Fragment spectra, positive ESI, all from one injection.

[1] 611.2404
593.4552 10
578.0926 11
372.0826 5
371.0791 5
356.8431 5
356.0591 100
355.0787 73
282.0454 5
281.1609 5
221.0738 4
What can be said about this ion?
Reads as siloxane background ion. This scan alone may not settle the call. (p = 0.93). tR 12.1 min.

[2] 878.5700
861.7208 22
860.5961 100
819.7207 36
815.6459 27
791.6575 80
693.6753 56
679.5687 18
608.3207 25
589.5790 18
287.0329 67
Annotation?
Tentative composition C52H81NO8P+. Some main peaks are unassigned, so the spectrum may be mixed. tR 40.7 min.

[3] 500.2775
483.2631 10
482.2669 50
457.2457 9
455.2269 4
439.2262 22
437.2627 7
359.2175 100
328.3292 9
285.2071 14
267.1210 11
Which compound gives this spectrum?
Neutral losses: H2O to 482.2669. Ion formula C25H43NO7P+; adduct and structure open. This scan alone may not settle the call. tR 7.9 min.

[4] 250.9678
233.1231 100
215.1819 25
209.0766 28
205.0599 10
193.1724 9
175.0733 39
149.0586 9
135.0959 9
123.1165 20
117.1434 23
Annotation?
Not annotated. tR 29.0 min.

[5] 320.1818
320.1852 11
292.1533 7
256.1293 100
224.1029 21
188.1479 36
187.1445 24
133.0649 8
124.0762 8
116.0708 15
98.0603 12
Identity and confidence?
Fragments with one fitting formula: 124.0762 C7H10NO+, 116.0708 C5H10NO2+, 98.0603 C5H8NO+. tR 4.3 min.

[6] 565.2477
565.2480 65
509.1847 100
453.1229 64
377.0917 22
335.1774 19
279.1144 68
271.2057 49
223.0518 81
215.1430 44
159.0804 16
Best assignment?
Neutral losses: C4H8 to 509.1847. Tentative composition C29H43O7P2+. (p = 0.58). tR 34.2 min.

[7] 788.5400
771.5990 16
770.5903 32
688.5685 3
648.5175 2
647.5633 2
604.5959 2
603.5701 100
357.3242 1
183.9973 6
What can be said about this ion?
Tentative composition C42H79NO10P+. (p = 0.68). tR 24.5 min.

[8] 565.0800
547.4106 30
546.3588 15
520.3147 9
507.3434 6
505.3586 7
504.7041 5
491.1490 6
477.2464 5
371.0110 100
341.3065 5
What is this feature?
Tentative composition C16H27N2O16P2+. This scan alone may not settle the call. tR 26.8 min.

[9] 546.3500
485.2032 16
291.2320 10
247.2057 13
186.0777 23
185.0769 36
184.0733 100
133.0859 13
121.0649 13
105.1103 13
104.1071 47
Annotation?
Fragments with one fitting formula: 121.0649 C8H9O+, 104.1071 C5H14NO+. tR 15.3 min.

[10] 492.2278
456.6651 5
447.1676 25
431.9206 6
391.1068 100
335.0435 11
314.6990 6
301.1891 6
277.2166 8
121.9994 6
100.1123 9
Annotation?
Fragments with one fitting formula: 100.1123 C6H14N+. tR 8.2 min.

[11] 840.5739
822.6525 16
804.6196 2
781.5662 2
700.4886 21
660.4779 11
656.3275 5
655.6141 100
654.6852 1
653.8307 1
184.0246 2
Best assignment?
Tentative composition C46H83NO10P+. tR 33.9 min.

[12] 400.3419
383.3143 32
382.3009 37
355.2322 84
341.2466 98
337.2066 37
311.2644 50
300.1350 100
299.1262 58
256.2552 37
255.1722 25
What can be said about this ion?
Tentative composition C23H46NO4+. Some main peaks are unassigned, so the spectrum may be mixed. tR 21.2 min.

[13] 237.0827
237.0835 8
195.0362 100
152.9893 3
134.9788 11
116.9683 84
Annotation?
Reads as calcium adduct ion (CaC8H21O3S+). (p = 0.93). tR 14.2 min.

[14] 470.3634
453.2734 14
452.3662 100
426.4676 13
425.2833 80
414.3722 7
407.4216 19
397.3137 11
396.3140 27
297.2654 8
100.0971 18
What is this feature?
Ion formula C30H48NO3+; adduct and structure open. This scan alone may not settle the call. Some main peaks are unassigned, so the spectrum may be mixed. tR 30.8 min.

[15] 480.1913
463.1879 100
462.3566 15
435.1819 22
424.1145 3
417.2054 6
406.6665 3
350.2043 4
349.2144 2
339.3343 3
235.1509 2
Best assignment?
Tentative composition C29H26N3O4+. (p = 0.52). tR 9.1 min.

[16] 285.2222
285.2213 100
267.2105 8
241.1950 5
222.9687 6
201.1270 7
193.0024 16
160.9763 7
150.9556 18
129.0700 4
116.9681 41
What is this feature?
Fragments with one fitting formula: 129.0700 C10H9+. tR 11.7 min.

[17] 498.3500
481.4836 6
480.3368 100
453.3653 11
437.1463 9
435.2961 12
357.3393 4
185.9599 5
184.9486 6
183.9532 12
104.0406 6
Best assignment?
Ranked ion formulas (unconfirmed): C31H49NO2P+ (33% of fragment height). tR 18.8 min.

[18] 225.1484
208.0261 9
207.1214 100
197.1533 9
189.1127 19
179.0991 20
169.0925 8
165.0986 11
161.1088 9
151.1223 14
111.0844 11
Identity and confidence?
Tentative composition C13H21O3+. The call may need more than this one scan. Some main peaks are unassigned, so the spectrum may be mixed. tR 6.9 min.

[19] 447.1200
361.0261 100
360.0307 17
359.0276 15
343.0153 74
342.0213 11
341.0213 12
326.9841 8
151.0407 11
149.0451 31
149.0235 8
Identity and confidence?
No annotation. tR 19.5 min.

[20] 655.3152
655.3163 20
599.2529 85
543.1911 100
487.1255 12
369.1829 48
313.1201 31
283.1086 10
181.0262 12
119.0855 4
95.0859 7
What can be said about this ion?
Neutral losses: C4H8 to 599.2529. Fragments with one fitting formula: 95.0859 C7H11+. Ranked ion formulas (unconfirmed): C40H44N2NaO5+ (95% of fragment height). tR 15.6 min.

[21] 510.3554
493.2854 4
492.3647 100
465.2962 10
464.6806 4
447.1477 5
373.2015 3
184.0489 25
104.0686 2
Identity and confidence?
Tentative composition C25H53NO7P+. Some main peaks are unassigned, so the spectrum may be mixed. tR 20.3 min.

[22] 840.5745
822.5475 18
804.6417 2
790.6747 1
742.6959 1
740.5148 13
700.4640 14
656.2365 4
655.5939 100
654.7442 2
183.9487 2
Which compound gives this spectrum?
Tentative composition C46H83NO10P+. (p = 0.72). tR 31.8 min.

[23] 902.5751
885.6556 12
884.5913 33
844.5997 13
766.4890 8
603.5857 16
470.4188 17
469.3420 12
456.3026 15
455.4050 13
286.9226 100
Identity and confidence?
Tentative composition C47H85NO13P+. Some main peaks are unassigned, so the spectrum may be mixed. tR 41.0 min.

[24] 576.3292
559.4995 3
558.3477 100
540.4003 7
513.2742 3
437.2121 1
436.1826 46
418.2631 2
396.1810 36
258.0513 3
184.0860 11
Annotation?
Ion formula C28H51NO9P+; adduct and structure open. This scan alone may not settle the call. Some main peaks are unassigned, so the spectrum may be mixed. tR 7.1 min.

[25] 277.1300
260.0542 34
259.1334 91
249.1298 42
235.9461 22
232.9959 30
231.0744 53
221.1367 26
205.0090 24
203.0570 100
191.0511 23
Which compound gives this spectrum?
Unknown. tR 2.1 min.

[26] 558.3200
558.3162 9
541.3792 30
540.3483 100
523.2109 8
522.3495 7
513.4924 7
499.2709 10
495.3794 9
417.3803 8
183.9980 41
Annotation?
Ion formula C28H49NO8P+; adduct and structure open. This scan alone may not settle the call. Some main peaks are unassigned, so the spectrum may be mixed. tR 7.9 min.

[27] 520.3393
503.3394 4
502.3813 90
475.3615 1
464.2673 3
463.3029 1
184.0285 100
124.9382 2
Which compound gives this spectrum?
Tentative composition C26H51NO7P+. (p = 0.66). tR 14.2 min.

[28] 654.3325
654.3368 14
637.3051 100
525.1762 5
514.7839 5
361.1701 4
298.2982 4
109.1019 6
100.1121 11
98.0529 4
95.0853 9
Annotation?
Neutral losses: NH3 to 637.3051. Fragments with one fitting formula: 109.1019 C8H13+, 100.1121 C6H14N+, 95.0853 C7H11+. Ranked ion formulas (unconfirmed): C42H44N3O4+ (75% of fragment height). tR 25.8 min.

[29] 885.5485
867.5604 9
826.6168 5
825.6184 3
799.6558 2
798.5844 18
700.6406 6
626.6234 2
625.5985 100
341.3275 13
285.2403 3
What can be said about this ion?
Tentative composition C47H82O13P+. This scan alone may not settle the call. Some main peaks are unassigned, so the spectrum may be mixed. tR 32.2 min.

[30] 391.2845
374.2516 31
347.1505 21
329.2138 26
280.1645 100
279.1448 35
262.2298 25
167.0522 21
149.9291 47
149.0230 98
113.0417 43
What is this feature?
Tentative composition C24H39O4+. Some main peaks are unassigned, so the spectrum may be mixed. tR 7.7 min.

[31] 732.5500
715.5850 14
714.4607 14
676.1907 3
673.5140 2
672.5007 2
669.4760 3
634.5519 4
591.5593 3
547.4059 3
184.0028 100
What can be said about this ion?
Ranked ion formulas (unconfirmed): C40H79NO8P+ (63% of fragment height). tR 23.5 min.

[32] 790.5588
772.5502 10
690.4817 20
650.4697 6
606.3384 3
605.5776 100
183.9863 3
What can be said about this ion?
Neutral losses: H2O to 772.5502. Tentative composition C42H81NO10P+. (p = 0.72). tR 29.0 min.

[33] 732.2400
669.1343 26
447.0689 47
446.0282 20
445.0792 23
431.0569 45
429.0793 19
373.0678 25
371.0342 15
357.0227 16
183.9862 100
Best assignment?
Ranked ion formulas (unconfirmed): C40H39NNaO11+ (91% of fragment height). tR 35.9 min.

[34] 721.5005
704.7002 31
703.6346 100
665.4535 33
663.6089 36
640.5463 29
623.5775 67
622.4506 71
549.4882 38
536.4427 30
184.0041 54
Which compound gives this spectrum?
Tentative composition C38H74O10P+. Some main peaks are unassigned, so the spectrum may be mixed. tR 40.3 min.

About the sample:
Organism or sample type: Mus musculus
Mass spectrometer: LTQ Orbitrap Velos
Material: lung
Time: 1 days
Method: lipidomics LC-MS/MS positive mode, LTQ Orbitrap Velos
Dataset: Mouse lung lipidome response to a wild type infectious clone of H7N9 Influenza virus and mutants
